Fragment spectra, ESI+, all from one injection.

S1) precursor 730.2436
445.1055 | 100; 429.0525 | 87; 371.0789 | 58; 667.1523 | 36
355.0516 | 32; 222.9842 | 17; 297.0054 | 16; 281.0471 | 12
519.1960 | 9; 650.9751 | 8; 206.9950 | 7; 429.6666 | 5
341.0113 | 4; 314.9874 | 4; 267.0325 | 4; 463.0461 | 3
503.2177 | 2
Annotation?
Ranked ion formulas (unconfirmed): C34H40N3O15+ 0.13. RT = 2134 s

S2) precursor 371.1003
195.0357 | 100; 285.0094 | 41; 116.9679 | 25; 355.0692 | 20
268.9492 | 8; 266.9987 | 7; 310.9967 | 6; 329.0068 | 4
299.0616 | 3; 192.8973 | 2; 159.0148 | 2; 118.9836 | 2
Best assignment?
Reads as siloxane background ion. RT = 2113 s

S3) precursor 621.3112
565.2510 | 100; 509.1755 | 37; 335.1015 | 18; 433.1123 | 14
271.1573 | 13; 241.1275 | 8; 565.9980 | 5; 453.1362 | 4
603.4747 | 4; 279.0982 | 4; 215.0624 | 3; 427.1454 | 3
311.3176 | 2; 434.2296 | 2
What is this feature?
Composition C33H51O7P2+; not identified further. A better scan would help confirm this. RT = 2143 s

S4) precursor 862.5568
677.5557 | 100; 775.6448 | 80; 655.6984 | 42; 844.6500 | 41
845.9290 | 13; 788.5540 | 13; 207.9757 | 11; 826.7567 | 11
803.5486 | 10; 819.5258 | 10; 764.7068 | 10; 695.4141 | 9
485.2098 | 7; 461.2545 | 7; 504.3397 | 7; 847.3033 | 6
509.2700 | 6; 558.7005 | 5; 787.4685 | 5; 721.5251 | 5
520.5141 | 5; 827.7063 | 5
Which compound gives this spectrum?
Tentative composition C48H81NO10P+. Much of the strong signal is not assigned to this ion. RT = 2127 s

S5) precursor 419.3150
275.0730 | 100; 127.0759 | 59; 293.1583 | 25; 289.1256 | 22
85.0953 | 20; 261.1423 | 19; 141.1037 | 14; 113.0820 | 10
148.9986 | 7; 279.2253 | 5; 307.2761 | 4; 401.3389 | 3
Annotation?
Tentative composition C26H43O4+. A better scan would help confirm this. Much of the strong signal is not assigned to this ion. RT = 2112 s

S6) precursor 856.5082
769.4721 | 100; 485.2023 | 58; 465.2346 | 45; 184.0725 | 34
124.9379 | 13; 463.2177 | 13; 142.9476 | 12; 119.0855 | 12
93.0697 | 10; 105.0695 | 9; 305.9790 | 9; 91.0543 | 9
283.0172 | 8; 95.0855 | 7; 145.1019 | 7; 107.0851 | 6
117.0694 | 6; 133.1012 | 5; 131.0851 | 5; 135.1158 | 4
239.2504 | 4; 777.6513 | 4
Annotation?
Small ions: 133.1012 C10H13+, 119.0855 C9H11+, 117.0694 C9H9+, 107.0851 C8H11+, 105.0695 C8H9+, 95.0855 C7H11+, 93.0697 C7H9+, 91.0543 C7H7+. RT = 2167 s

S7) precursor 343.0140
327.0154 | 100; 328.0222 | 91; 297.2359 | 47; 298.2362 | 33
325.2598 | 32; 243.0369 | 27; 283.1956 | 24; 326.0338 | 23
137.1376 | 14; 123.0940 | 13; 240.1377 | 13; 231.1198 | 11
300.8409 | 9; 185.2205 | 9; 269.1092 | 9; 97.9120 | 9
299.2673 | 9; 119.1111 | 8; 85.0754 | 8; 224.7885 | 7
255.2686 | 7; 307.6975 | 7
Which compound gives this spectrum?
Reads as inorganic or metal-containing ion. A better scan would help confirm this. RT = 2116 s

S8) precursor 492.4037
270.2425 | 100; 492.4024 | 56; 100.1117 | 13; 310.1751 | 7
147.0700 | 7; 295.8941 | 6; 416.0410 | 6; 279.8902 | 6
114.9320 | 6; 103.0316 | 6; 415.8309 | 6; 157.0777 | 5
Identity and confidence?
Small ions: 100.1117 C6H14N+. Ranked ion formulas (unconfirmed): C30H54NO4+ 0.42. RT = 2132 s

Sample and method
Source: Mus musculus
Acquired on: LTQ Orbitrap Velos Pro
Study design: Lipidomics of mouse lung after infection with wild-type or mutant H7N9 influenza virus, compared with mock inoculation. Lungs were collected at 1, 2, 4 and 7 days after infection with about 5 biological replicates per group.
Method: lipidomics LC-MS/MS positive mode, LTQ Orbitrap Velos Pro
Material: lung
Time: 7 days
Data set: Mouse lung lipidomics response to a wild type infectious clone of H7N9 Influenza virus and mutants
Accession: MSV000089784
